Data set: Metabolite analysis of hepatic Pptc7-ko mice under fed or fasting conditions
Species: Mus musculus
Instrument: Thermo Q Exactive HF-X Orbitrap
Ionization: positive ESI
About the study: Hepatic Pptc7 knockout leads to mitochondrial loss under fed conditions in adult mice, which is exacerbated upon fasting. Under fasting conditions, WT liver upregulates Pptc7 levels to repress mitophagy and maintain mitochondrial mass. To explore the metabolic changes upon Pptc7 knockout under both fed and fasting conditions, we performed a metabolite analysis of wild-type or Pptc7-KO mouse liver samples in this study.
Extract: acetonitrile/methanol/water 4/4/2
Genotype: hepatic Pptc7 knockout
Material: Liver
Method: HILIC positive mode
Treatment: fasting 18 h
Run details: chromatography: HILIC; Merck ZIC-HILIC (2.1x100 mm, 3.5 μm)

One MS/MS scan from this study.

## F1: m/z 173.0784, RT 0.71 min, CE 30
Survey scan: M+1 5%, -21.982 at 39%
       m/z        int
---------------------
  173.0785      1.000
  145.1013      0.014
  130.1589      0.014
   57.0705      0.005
Ion formula C6H14NaO4+; adduct and structure open. Another ion of the same compound would help confirm this.
